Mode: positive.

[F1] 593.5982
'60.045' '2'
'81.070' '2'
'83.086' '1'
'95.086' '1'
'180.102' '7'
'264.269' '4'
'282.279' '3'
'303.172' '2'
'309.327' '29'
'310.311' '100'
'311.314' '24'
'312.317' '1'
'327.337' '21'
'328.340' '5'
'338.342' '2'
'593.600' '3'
Likely CCCCCCCCCCCCCCCCCC(=O)NCCNC(=O)CCCCCCCCCCCCCCCCC or a close isomer (C38H76N2O2, [M+H]+). Likely class: Fatty Acyls. Elutes at 7.2 min.
Peaks: 593.600 precursor; 327.337 C20H43N2O+; 310.311 C20H40NO+; 309.327 C20H41N2+; 264.269 C18H34N+
Chance of each structure for C38H76N2O2 [M+H]+: CCCCCCCCCCCCCCCCCC(=O)NCCNC(=O)CCCCCCCCCCCCCCCCC: 0.75; something else: 0.25

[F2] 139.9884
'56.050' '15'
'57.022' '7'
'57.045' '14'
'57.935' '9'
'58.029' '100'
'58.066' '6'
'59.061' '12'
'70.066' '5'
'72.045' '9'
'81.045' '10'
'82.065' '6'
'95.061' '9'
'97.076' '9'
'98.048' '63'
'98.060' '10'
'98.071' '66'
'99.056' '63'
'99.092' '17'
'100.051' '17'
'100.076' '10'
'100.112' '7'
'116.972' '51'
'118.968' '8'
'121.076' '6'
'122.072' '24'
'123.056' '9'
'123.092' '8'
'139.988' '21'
No formula scored well. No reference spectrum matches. Elutes at 7.2 min.

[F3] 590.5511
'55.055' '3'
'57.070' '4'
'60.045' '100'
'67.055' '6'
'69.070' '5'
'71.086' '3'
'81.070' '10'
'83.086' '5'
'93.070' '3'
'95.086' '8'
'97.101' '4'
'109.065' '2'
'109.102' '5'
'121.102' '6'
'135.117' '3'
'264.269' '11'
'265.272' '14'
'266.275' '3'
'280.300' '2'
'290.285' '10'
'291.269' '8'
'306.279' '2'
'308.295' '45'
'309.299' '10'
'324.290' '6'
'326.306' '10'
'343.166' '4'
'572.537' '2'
Best ion formula, uncertain: C38H72NO3+. Elutes at 7.2 min.
Peaks: 326.306 C20H40NO2+; 324.290 C20H38NO2+; 308.295 C20H38NO+; 291.269 C20H35O+; 290.285 C20H36N+; 264.269 C18H34N+; 121.102 C9H13+; 109.102 C8H13+; 95.086 C7H11+; 83.086 C6H11+; 81.070 C6H9+; 69.070 C5H9+; 67.055 C5H7+; 60.045 C2H6NO+

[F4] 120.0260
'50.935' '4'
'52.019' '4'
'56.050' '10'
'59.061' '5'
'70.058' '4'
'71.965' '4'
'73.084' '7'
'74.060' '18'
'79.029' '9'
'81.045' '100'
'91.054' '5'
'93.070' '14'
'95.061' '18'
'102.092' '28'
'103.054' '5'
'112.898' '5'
No formula scored well. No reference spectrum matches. Elutes at 7.2 min.

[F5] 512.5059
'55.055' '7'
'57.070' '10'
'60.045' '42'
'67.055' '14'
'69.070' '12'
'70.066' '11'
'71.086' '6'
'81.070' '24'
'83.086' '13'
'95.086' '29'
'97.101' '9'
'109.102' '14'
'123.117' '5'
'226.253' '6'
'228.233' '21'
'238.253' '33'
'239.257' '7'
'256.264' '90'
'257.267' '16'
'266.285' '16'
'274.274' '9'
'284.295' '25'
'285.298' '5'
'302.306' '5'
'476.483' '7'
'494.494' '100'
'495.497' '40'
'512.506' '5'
A weak lead: Cer 32:0;O2, C32H65NO3, [M+H]+. Elutes at 7.2 min.
Peaks: 512.506 precursor; 494.494 C32H64NO2+ loss of H2O; 476.483 C32H62NO+ loss of 2 H2O; 302.306 C18H40NO2+; 284.295 C18H38NO+; 274.274 C16H36NO2+; 266.285 C18H36N+; 256.264 C16H34NO+; 238.253 C16H32N+; 228.233 C14H30NO+; 226.253 C15H32N+; 123.117 C9H15+; 109.102 C8H13+; 97.101 C7H13+; 95.086 C7H11+; 83.086 C6H11+; 81.070 C6H9+; 71.086 C5H11+; 70.066 C4H8N+; 69.070 C5H9+; 67.055 C5H7+; 60.045 C2H6NO+; 57.070 C4H9+; 55.055 C4H7+

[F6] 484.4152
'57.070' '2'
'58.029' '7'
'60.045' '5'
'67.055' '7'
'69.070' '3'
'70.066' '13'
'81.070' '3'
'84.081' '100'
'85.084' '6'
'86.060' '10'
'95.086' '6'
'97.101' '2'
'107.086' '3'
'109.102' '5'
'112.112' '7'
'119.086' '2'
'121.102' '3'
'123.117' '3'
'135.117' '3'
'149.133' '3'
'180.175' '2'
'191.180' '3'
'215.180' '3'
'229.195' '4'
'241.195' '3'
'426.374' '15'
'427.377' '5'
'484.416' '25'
Tentatively CC(=O)OC1CCC2(C)C3=C(CCC2C1(C)C)C1(C)CCC(C(C)CCC2NC2(C)C)C1(C)CC3 (C32H53NO2, [M+H]+). Elutes at 7.2 min.
Peaks: 484.416 precursor; 426.374 C29H48NO+ loss of C3H6O; 112.112 C7H14N+; 109.102 C8H13+; 95.086 C7H11+; 86.060 C4H8NO+; 84.081 C5H10N+; 70.066 C4H8N+; 67.055 C5H7+; 60.045 C2H6NO+; 58.029 C2H4NO+
Chance of each structure for C32H53NO2 [M+H]+: CC(=O)OC1CCC2(C)C3=C(CCC2C1(C)C)C1(C)CCC(C(C)CCC2NC2(C)C)C1(C)CC3: 0.55; something else: 0.45

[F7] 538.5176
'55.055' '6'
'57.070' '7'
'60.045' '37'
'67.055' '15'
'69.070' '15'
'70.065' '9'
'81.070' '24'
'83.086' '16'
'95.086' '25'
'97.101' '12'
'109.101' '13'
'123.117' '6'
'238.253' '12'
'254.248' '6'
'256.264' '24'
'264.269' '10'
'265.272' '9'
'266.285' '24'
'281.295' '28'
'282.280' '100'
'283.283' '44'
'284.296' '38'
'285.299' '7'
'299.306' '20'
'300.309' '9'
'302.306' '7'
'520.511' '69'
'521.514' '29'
Ion C34H68NO3+, likely [M+H]+ of C34H67NO3; structure open. This scan alone may not settle the call. Elutes at 7.2 min.
Peaks: 520.511 C34H66NO2+ loss of H2O; 302.306 C18H40NO2+; 284.296 C18H38NO+; 282.280 C18H36NO+; 266.285 C18H36N+; 264.269 C18H34N+; 256.264 C16H34NO+; 254.248 C16H32NO+; 238.253 C16H32N+; 123.117 C9H15+; 109.101 C8H13+; 97.101 C7H13+; 95.086 C7H11+; 83.086 C6H11+; 81.070 C6H9+; 70.065 C4H8N+; 69.070 C5H9+; 67.055 C5H7+; 60.045 C2H6NO+; 57.070 C4H9+; 55.055 C4H7+

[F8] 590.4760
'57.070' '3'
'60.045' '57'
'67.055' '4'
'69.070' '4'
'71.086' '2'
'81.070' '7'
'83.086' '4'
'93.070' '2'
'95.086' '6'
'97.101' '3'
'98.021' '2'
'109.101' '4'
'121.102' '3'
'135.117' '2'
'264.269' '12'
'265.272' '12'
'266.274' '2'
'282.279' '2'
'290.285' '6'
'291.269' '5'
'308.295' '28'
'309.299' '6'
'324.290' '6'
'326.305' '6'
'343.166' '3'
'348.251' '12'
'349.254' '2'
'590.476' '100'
Tentatively CC(C)CCCCCCCCCCCC(=O)OC(CCCCCCCCCCCC(C)C)CC(=O)NCC(=O)O or a related isomer (C34H65NO5, [M+Na]+). Likely class: Carboxylic acids and derivatives. Another ion of the same compound would help confirm this. Elutes at 7.2 min.
Peaks: 590.476 precursor; 348.251 C19H35NNaO3+; 326.305 C20H40NO2+; 324.290 C20H38NO2+; 308.295 C20H38NO+; 291.269 C20H35O+; 290.285 C20H36N+; 282.279 C18H36NO+; 264.269 C18H34N+; 135.117 C10H15+; 121.102 C9H13+; 109.101 C8H13+; 97.101 C7H13+; 95.086 C7H11+; 93.070 C7H9+; 83.086 C6H11+; 81.070 C6H9+; 69.070 C5H9+; 67.055 C5H7+; 60.045 C2H6NO+; 57.070 C4H9+

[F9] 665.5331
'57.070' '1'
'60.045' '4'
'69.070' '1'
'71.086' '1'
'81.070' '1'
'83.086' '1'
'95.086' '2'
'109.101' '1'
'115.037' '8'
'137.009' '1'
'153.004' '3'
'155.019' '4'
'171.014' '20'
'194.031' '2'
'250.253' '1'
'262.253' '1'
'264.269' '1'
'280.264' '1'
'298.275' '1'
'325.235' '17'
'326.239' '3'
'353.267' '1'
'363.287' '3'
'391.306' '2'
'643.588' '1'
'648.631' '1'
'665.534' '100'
Composition C38H74NaO7+; not identified further. Elutes at 7.3 min.
Peaks: 665.534 precursor; 391.306 C21H43O6+; 363.287 C21H40NaO3+; 353.267 C19H38NaO4+; 325.235 C17H34NaO4+; 155.019 C3H7O7+; 153.004 C3H5O7+; 115.037 C3H8NaO3+; 95.086 C7H11+

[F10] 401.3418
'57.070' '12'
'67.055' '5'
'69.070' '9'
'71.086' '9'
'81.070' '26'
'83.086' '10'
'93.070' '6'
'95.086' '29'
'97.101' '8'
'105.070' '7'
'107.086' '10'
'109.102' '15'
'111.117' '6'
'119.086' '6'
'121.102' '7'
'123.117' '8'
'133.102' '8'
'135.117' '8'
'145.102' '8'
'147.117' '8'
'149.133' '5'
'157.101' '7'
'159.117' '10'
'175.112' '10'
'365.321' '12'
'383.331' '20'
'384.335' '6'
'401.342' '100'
Likely 7-Oxocholesterol, CC(C)CCCC(C)C1CCC2C3C(=O)C=C4CC(O)CCC4(C)C3CCC12C or a close isomer (C27H44O2, [M+H]+). Likely class: Steroids and steroid derivatives. Elutes at 7.3 min.
Peaks: 401.342 precursor; 383.331 C27H43O+ loss of H2O; 365.321 C27H41+ loss of 2 H2O; 175.112 C12H15O+; 159.117 C12H15+; 157.101 C12H13+; 149.133 C11H17+; 147.117 C11H15+; 145.102 C11H13+; 135.117 C10H15+; 133.102 C10H13+; 123.117 C9H15+; 121.102 C9H13+; 119.086 C9H11+; 111.117 C8H15+; 109.102 C8H13+; 107.086 C8H11+; 105.070 C8H9+; 97.101 C7H13+; 95.086 C7H11+; 93.070 C7H9+; 83.086 C6H11+; 81.070 C6H9+; 71.086 C5H11+; 69.070 C5H9+; 67.055 C5H7+; 57.070 C4H9+
Chance of each structure for C27H44O2 [M+H]+: 7-Oxocholesterol, CC(C)CCCC(C)C1CCC2C3C(=O)C=C4CC(O)CCC4(C)C3CCC12C: 0.45; CC(C)CCCC(C)C1CCC2C3C(=O)C4OC45CCCCC5(C)C3CCC12C: 0.06; 7-Dehydrocholesterol 5,6-oxide, CC(C)CCCC(C)C1CCC2C3=CC4OC45CC(O)CCC5(C)C3CCC21C: 0.04; something else: 0.45

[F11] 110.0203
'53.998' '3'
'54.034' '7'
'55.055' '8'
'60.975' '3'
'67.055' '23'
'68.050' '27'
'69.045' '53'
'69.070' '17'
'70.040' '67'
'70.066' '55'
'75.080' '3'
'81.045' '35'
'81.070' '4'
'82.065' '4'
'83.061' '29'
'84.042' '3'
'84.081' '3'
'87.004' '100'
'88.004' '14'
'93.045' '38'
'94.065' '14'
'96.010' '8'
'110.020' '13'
By mass alone: 54.034 C3H4N+. No formula scored well. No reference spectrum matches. Elutes at 7.3 min.

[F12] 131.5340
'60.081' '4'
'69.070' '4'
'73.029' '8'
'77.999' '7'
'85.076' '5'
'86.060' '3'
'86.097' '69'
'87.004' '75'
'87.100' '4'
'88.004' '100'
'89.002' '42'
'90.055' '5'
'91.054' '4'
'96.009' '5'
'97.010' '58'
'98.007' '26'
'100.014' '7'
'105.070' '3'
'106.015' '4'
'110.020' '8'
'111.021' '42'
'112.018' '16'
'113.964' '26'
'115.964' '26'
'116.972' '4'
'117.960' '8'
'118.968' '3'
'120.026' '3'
No formula scored well. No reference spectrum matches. Elutes at 7.3 min.

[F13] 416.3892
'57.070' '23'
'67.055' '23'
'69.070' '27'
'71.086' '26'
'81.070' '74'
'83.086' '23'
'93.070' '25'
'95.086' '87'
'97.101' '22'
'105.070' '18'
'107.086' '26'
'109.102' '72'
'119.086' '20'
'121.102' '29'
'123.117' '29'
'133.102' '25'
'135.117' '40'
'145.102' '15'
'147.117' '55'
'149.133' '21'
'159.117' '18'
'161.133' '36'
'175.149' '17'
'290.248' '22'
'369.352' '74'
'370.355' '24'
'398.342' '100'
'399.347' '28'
Ion C28H50NO+, likely [M+H]+ of C28H49NO; structure open. Likely class: Steroids and steroid derivatives. Elutes at 7.3 min.
Peaks: 369.352 C27H45+ loss of CH5NO; 290.248 C19H32NO+; 175.149 C13H19+; 161.133 C12H17+; 159.117 C12H15+; 149.133 C11H17+; 147.117 C11H15+; 145.102 C11H13+; 135.117 C10H15+; 133.102 C10H13+; 123.117 C9H15+; 121.102 C9H13+; 119.086 C9H11+; 109.102 C8H13+; 107.086 C8H11+; 105.070 C8H9+; 97.101 C7H13+; 95.086 C7H11+; 93.070 C7H9+; 83.086 C6H11+; 81.070 C6H9+; 71.086 C5H11+; 69.070 C5H9+; 67.055 C5H7+; 57.070 C4H9+
Chance of each structure for C28H49NO [M+H]+: CC(C)CCCC(C)C1CCC2C3C(CN)C=C4CC(O)CCC4(C)C3CCC12C: 0.05; CONC1CCC2(C)C(=CCC3C2CCC2(C)C(C(C)CCCC(C)C)CCC32)C1 (in silico): 0.04; CC(C)CCCC(C)C1CCC2C3CC=C4CC(O)CCC4(CCN)C3CCC12C: 0.03; CC(C)CCCC(C)C1CCC2C3CC=C4CC(NCO)CCC4(C)C3CCC12C (in silico): 0.03; CC(C)CCCC(C)C1CCC2C3CC=C4CC(OCN)CCC4(C)C3CCC12C (in silico): 0.03; something else: 0.82

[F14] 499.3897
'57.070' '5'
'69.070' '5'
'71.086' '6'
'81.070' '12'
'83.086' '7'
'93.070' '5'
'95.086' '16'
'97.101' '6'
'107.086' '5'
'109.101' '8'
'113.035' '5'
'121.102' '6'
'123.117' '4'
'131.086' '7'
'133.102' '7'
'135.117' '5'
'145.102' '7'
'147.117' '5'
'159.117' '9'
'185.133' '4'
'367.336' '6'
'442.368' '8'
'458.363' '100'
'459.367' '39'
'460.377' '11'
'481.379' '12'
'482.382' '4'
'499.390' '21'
Best ion formula, uncertain: C31H51N2O3+. Another ion of the same compound would help confirm this. Elutes at 7.3 min.
Peaks: 499.390 precursor; 481.379 C31H49N2O2+ loss of H2O; 458.363 C29H48NO3+ loss of C2H3N; 442.368 C29H48NO2+ loss of C2H3NO; 367.336 C27H43+; 185.133 C14H17+; 159.117 C12H15+; 147.117 C11H15+; 145.102 C11H13+; 135.117 C10H15+; 133.102 C10H13+; 131.086 C10H11+; 123.117 C9H15+; 121.102 C9H13+; 113.035 C4H5N2O2+; 109.101 C8H13+; 107.086 C8H11+; 97.101 C7H13+; 95.086 C7H11+; 93.070 C7H9+; 83.086 C6H11+; 81.070 C6H9+; 71.086 C5H11+; 69.070 C5H9+; 57.070 C4H9+

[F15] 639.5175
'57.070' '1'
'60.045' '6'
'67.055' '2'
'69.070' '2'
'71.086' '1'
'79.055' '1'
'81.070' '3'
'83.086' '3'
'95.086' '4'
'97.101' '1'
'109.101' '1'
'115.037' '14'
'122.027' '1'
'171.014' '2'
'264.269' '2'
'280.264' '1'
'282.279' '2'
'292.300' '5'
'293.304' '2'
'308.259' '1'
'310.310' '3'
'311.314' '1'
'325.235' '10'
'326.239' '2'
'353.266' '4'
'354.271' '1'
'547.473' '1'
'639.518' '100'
By mass alone: 109.101 C8H13+, 97.101 C7H13+, 95.086 C7H11+, 83.086 C6H11+, 81.070 C6H9+, 79.055 C6H7+, 71.086 C5H11+, 69.070 C5H9+, 67.055 C5H7+, 60.045 C2H6NO+, 57.070 C4H9+. No formula scored well. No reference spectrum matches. Elutes at 7.3 min.

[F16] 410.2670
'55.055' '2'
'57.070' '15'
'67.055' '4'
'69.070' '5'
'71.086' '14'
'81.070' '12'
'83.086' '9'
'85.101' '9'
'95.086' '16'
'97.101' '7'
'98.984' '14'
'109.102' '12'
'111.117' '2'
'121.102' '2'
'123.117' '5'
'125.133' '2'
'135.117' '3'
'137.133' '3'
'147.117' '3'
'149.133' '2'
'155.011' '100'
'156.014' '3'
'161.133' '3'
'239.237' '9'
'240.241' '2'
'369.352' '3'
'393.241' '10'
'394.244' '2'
Tentatively CPA(16:0/0:0), CCCCCCCCCCCCCCCC(=O)OCC1COP(=O)(O)O1 or a related isomer (C19H37O6P, [M+NH4]+). Likely class: Glycerophospholipids. Elutes at 7.3 min.
Peaks: 393.241 C19H38O6P+ loss of NH3; 239.237 C16H31O+; 155.011 C3H8O5P+; 123.117 C9H15+; 109.102 C8H13+; 98.984 H4O4P+; 97.101 C7H13+; 95.086 C7H11+; 85.101 C6H13+; 83.086 C6H11+; 81.070 C6H9+; 71.086 C5H11+; 69.070 C5H9+; 57.070 C4H9+
Chance of each structure for C19H37O6P [M+NH4]+: CPA(16:0/0:0), CCCCCCCCCCCCCCCC(=O)OCC1COP(=O)(O)O1: 0.41; something else: 0.59

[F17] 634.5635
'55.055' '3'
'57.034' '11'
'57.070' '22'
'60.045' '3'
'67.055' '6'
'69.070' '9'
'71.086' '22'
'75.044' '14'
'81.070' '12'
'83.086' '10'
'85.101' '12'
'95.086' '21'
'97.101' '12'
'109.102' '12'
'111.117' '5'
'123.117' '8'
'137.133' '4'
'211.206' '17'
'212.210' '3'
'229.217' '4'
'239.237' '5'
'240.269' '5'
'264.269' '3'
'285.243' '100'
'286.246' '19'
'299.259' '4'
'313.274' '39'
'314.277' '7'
By mass alone: 123.117 C9H15+, 111.117 C8H15+, 109.102 C8H13+, 97.101 C7H13+, 95.086 C7H11+, 85.101 C6H13+, 83.086 C6H11+, 81.070 C6H9+, 75.044 C3H7O2+, 71.086 C5H11+, 69.070 C5H9+, 67.055 C5H7+, 57.070 C4H9+, 57.034 C3H5O+. Formula candidates: C36H76NO7+ (91% of fragment height). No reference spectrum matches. Elutes at 7.4 min.

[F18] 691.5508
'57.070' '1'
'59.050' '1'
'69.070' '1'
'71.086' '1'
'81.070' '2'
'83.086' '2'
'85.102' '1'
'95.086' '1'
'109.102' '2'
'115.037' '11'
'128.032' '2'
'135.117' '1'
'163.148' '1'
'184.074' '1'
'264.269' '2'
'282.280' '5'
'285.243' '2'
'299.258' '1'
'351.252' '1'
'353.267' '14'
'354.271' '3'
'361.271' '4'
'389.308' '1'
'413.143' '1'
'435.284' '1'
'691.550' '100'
Best ion formula, uncertain: C40H76NaO7+. Elutes at 7.4 min.
Peaks: 691.550 precursor; 361.271 C21H38NaO3+; 353.267 C19H38NaO4+; 351.252 C19H36NaO4+; 299.258 C18H35O3+; 285.243 C17H33O3+; 163.148 C12H19+; 135.117 C10H15+; 115.037 C3H8NaO3+; 109.102 C8H13+; 95.086 C7H11+; 85.102 C6H13+; 83.086 C6H11+; 81.070 C6H9+; 71.086 C5H11+; 69.070 C5H9+; 59.050 C3H7O+; 57.070 C4H9+

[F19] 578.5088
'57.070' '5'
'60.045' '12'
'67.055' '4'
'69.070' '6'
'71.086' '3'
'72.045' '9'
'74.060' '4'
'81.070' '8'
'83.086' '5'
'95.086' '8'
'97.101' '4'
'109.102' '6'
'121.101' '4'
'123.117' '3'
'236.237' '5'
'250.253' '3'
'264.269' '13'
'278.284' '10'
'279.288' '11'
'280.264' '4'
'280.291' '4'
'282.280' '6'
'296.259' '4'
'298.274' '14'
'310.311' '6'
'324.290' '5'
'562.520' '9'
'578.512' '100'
By mass alone: 123.117 C9H15+, 121.101 C9H13+, 109.102 C8H13+, 97.101 C7H13+, 95.086 C7H11+, 83.086 C6H11+, 81.070 C6H9+, 74.060 C3H8NO+, 72.045 C3H6NO+, 71.086 C5H11+, 69.070 C5H9+, 67.055 C5H7+, 60.045 C2H6NO+, 57.070 C4H9+. No formula scored well. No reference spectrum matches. Elutes at 7.4 min.

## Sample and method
Source: Mus musculus
Mass spectrometer: Q-Exactive
Genotype: Apoe knockout
Material: feces
Study: ApoEKO IHC mousegut
Accession: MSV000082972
